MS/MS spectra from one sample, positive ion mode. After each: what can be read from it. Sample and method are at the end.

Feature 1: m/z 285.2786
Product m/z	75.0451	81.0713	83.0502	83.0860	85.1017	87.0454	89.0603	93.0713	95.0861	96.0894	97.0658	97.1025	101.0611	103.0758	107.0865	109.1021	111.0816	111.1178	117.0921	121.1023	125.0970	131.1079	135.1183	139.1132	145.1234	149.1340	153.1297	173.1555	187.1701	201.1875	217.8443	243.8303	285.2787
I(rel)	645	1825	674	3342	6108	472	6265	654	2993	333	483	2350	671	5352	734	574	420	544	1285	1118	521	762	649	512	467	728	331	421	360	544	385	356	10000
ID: Fragments: 103.0758 C5H11O2+, 85.1017 C6H13+, 83.0860 C6H11+. [M+H]+ of C18H36O2; a weak lead is stearic acid, CCCCCCCCCCCCCCCCCC(=O)O or something close to it. Class: Fatty Acyls. RT 24 s.
Chance of each structure for C18H36O2 [M+H]+: stearic acid, CCCCCCCCCCCCCCCCCC(=O)O 0.54; 7,15-dimethylhexadecanoic acid, CC(C)CCCCCCCC(C)CCCCCC(=O)O 0.03; 10,15-dimethylhexadecanoic acid, CC(C)CCCCC(C)CCCCCCCCC(=O)O 0.03; not listed 0.40

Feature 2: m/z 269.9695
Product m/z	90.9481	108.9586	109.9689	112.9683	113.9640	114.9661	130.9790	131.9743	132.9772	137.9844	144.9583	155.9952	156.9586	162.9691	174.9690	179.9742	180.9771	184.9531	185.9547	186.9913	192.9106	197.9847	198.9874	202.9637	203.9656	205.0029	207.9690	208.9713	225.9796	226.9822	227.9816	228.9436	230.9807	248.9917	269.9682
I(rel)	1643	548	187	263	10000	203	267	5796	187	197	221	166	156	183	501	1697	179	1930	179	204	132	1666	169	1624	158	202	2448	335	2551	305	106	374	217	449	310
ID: Likely inorganic or metal-containing ion. RT 33 s.

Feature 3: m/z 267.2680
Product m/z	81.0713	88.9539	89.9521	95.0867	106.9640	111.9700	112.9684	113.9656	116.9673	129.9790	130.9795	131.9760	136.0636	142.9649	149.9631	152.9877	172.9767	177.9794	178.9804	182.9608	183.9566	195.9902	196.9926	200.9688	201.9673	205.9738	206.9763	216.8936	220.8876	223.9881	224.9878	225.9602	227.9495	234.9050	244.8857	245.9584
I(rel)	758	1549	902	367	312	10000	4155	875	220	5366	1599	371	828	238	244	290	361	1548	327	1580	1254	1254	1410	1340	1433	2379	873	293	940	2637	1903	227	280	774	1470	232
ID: The ion is C18H35O+. This scan alone may not settle the call. Some main peaks are unassigned, so the spectrum may be mixed. RT 31 s.

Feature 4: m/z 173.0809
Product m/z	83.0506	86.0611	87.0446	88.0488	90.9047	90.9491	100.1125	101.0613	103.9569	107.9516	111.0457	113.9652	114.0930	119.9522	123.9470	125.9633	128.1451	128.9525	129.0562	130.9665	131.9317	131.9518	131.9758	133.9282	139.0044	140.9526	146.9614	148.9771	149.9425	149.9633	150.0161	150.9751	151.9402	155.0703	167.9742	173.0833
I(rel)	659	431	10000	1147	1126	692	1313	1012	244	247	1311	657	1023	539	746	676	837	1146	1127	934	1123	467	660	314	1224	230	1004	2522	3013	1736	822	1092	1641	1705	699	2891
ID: Mass differences fit H2O to 155.0703. The ion is C8H13O4+. Possibly formed in the source. Some main peaks are unassigned, so the spectrum may be mixed. RT 30 s.

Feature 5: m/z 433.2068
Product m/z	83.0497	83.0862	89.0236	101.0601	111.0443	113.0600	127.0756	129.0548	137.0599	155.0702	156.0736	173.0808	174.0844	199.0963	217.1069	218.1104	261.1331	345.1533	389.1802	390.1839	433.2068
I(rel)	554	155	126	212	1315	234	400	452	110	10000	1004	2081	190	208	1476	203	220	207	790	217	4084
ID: Peaks explained: 217.1069 C10H17O5+, 173.0808 C8H13O4+, 155.0702 C8H11O3+. Tentatively 1,4,7,14,17,20-hexaoxacyclohexacosane-8,13,21,26-tetrone, O=C1CCCCC(=O)OCCOCCOC(=O)CCCCC(=O)OCCOCCO1 (C20H32O10, [M+H]+). Class: Carboxylic acids and derivatives. RT 28 s.
Chance of each structure for C20H32O10 [M+H]+: 1,4,7,14,17,20-hexaoxacyclohexacosane-8,13,21,26-tetrone, O=C1CCCCC(=O)OCCOCCOC(=O)CCCCC(=O)OCCOCCO1 0.67; not listed 0.33

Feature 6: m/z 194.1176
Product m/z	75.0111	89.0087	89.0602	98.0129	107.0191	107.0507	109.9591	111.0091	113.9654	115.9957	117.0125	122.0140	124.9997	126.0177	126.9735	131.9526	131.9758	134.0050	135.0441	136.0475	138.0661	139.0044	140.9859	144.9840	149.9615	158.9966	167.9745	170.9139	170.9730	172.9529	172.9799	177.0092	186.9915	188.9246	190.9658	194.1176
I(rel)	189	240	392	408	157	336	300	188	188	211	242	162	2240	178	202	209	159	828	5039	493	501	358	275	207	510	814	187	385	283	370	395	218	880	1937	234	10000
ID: Mass differences fit C3H9N to 135.0441. The ion is C11H16NO2+. RT 32 s.

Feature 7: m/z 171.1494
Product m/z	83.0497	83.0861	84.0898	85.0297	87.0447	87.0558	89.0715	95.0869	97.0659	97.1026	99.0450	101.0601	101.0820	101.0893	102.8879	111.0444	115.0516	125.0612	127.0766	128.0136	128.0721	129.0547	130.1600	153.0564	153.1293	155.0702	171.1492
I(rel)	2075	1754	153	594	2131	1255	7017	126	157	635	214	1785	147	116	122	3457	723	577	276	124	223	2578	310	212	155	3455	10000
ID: Peaks explained: 89.0715 C3H9N2O+, 83.0861 C6H11+, 83.0497 C5H7O+. Best ion formula, uncertain: C9H19N2O+. RT 22 s.

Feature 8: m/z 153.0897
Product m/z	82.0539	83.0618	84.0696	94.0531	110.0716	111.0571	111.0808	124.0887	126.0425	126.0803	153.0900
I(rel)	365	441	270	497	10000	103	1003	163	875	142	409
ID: Likely inorganic or metal-containing ion. This scan alone may not settle the call. RT 19 s.

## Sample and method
Source: Zea mays
Instrument: Q-Exactive
This injection: method: Q-Exactive LC-MS/MS
Title: 3D-Maize I
MassIVE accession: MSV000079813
